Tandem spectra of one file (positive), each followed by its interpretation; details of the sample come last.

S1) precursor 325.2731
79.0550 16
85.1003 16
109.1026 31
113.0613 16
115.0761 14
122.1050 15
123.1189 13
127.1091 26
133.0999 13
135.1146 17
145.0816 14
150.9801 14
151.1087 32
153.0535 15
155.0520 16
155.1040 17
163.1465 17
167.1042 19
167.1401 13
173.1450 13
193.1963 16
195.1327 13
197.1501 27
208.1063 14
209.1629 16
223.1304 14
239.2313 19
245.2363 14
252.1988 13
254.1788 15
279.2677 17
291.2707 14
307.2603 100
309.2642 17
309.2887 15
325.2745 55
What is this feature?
Losses from the precursor: CH2O2 to 279.2677. By mass alone: 115.0761 C6H11O2+, 85.1003 C6H13+, 79.0550 C6H7+. RT = 7.0 min

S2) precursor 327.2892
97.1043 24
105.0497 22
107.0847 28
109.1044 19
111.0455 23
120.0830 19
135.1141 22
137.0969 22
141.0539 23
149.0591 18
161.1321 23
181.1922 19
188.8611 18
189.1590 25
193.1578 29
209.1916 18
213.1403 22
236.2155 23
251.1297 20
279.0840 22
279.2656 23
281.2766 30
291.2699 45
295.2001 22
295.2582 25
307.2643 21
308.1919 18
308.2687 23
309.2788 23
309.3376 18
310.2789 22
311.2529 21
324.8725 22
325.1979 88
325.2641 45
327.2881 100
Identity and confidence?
Losses from the precursor: H2O to 309.2788. RT = 7.3 min

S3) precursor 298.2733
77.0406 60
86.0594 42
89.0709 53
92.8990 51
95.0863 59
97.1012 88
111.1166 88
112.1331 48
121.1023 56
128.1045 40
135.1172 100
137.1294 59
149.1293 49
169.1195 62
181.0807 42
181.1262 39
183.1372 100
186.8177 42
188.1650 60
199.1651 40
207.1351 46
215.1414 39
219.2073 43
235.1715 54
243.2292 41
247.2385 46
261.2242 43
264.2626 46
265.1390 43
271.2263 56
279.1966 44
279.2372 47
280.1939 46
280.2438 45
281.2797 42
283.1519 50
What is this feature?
Best ion formula, uncertain: C18H36NO2+. Some main peaks are unassigned, so the spectrum may be mixed. RT = 7.4 min

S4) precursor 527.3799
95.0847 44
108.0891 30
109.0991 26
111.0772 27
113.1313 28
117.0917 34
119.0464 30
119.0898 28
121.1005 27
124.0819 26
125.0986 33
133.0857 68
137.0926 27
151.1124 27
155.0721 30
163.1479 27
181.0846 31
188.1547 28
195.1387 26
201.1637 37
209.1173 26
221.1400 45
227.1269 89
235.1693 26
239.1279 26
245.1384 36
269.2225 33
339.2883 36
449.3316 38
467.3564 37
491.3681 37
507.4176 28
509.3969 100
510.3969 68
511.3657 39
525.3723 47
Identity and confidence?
Losses from the precursor: C2H4O2 to 467.3564, C6H6 to 449.3316. By mass alone: 163.1479 C12H19+, 151.1124 C10H15O+, 121.1005 C9H13+, 117.0917 C6H13O2+, 95.0847 C7H11+. RT = 8.0 min

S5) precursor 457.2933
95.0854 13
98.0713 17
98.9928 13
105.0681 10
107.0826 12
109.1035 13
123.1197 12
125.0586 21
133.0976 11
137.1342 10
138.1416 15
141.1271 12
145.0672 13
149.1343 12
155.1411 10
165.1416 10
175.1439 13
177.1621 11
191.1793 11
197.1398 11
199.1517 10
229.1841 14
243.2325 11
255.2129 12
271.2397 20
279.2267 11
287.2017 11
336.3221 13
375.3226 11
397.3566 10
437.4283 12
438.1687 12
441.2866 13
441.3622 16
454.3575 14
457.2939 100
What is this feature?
Best ion formula, uncertain: C26H42NaO5+. This ion alone may not settle the call. RT = 8.6 min

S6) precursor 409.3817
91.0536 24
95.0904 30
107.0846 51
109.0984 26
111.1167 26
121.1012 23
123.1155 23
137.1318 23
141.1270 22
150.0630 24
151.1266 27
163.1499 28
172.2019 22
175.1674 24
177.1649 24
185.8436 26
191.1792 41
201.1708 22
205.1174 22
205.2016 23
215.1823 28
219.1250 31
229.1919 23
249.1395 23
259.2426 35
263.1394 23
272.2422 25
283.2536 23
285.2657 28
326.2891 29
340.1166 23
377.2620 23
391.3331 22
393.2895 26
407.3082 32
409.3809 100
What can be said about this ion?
Best ion formula, uncertain: C30H49+. This scan alone may not settle the call. Some main peaks are unassigned, so the spectrum may be mixed. RT = 9.3 min

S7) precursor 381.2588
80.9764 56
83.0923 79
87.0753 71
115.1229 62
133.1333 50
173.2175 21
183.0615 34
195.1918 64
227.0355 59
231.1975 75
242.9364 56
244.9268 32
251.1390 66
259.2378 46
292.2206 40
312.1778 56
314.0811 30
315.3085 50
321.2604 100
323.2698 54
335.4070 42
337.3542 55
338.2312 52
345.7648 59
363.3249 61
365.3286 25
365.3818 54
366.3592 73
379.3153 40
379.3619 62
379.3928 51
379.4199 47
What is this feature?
By mass alone: 133.1333 C6H17N2O+, 115.1229 C6H15N2+. RT = 9.6 min

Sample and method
Sample origin: Homo sapiens
Mass spectrometer: maXis
Preparation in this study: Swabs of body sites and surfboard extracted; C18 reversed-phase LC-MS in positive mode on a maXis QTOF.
Study design: Skin and surface swab metabolomics of surfers sampled, covering body sites and the surfboard. The design compares body site and surfboard across volunteers.
Method: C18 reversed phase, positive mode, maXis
Material: skin swab: Head
Data set: Surferbiome Ireland
